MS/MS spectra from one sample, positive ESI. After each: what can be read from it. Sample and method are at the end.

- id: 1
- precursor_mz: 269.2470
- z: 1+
69.0703 ... 662 = C5H9+
95.0852 ... 1000 = C7H11+ (C10H22O2 lost)
139.8214 ... 625
Interpretation: Likely formula C17H32O2 ([M+H]+, ion C17H33O2+). Elutes at 2.6 min.

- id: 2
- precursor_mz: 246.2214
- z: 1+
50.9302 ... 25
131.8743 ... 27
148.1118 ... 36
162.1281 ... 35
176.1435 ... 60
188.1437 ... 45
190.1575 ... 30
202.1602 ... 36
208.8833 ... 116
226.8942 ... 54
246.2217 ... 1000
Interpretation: Tentative composition C17H28N+. Elutes at 2.7 min.

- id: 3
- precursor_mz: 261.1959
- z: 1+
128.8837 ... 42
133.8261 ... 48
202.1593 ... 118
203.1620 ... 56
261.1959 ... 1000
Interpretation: Likely formula C16H24N2O ([M+H]+, ion C16H25N2O+). Elutes at 2.7 min.

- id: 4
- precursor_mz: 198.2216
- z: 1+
69.0703 ... 129 = C5H9+ (C8H19N lost)
72.9374 ... 40
74.0967 ... 392 = C4H12N+ (C9H16 lost)
74.9379 ... 25
83.0856 ... 99 = C6H11+ (C7H17N lost)
90.9474 ... 27
97.1013 ... 57 = C7H13+ (C6H15N lost)
100.0756 ... 46
113.9637 ... 44
115.9640 ... 222
131.9738 ... 52
133.9689 ... 167
156.1745 ... 38 = C10H22N+ (C3H6 lost)
198.2214 ... 1000 = C13H28N+ (precursor)
Interpretation: Likely formula C13H27N ([M+H]+, ion C13H28N+). Elutes at 2.7 min.

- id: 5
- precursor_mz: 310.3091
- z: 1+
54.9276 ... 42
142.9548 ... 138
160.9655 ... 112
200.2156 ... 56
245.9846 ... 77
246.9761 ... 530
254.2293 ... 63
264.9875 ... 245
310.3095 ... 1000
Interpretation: Ion formula C20H40NO+; adduct and structure open. Possibly formed in the source. Much of the strong signal is not assigned to this ion. Elutes at 3.6 min.

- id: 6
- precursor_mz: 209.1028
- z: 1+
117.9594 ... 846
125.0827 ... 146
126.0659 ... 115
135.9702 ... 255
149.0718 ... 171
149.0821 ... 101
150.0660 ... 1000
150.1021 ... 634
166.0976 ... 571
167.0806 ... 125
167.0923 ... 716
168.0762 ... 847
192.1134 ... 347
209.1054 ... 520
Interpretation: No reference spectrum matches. No confident formula. Losses from the precursor: C2H2O to 167.0923, HNCO to 166.0976, C2H4O2 to 149.0821. Elutes at 5.7 min.

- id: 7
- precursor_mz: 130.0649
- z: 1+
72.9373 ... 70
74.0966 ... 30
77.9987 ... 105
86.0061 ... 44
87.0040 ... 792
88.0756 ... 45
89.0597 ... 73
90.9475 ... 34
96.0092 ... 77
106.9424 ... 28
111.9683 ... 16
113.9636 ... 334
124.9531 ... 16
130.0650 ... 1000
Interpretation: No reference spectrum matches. No confident formula. Elutes at 5.8 min.

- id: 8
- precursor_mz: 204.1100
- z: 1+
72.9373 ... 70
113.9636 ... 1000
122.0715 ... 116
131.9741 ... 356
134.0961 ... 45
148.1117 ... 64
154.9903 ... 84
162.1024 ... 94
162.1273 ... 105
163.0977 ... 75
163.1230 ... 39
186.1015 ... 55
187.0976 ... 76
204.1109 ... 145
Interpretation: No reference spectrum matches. No confident formula. Elutes at 5.8 min.

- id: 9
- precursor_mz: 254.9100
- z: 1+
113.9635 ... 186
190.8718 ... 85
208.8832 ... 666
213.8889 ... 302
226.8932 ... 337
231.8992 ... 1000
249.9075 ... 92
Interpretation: Reads as inorganic or metal-containing ion. Elutes at 6.0 min.

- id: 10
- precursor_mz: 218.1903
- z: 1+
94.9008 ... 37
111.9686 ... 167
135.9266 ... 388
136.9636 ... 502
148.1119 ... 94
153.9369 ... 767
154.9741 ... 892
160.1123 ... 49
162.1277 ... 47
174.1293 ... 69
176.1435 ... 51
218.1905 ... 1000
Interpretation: Reads as inorganic or metal-containing ion. A better scan would help confirm this. Elutes at 6.0 min.

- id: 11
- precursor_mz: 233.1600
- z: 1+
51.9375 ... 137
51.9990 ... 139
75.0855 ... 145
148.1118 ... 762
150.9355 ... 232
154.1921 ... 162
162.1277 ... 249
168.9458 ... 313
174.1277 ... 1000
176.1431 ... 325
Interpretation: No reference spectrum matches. No confident formula. Elutes at 10.5 min.

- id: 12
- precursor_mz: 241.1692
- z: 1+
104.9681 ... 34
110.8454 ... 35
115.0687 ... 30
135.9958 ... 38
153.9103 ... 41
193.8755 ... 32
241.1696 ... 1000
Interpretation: Tentative composition C16H21N2+. Elutes at 10.6 min.

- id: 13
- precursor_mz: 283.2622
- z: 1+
67.0548 ... 208 = C5H7+
71.0859 ... 247 = C5H11+
81.0697 ... 345 = C6H9+
81.9544 ... 227
95.0854 ... 354 = C7H11+ (C11H24O2 lost)
109.1008 ... 406 = C8H13+ (C10H22O2 lost)
121.1012 ... 237 = C9H13+ (C9H22O2 lost)
214.0950 ... 256
219.0366 ... 261
222.0212 ... 249
242.8851 ... 281
283.2637 ... 1000 = C18H35O2+ (precursor)
Interpretation: Likely formula C18H34O2 ([M+H]+, ion C18H35O2+). Elutes at 10.6 min.

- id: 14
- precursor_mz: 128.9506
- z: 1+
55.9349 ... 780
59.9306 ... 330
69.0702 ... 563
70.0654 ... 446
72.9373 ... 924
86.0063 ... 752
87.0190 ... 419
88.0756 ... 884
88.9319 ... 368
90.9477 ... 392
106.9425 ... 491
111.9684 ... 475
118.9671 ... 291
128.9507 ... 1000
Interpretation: Reads as inorganic or metal-containing ion. A better scan would help confirm this. Elutes at 10.6 min.

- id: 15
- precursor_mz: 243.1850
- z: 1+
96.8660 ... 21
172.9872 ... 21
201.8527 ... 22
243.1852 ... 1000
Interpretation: Tentative composition C16H23N2+. This ion alone may not settle the call. Elutes at 10.7 min.

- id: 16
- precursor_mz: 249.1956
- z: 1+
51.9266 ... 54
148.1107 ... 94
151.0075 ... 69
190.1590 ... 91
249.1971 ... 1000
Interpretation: Tentative composition C15H25N2O+. Elutes at 10.8 min.

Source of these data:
Mass spectrometer: Q Exactive
Study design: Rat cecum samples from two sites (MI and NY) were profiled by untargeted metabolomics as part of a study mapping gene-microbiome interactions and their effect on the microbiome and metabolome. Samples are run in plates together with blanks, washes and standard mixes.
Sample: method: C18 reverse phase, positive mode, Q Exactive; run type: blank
Dataset: CMI - SEED - Cecum Metabolomics
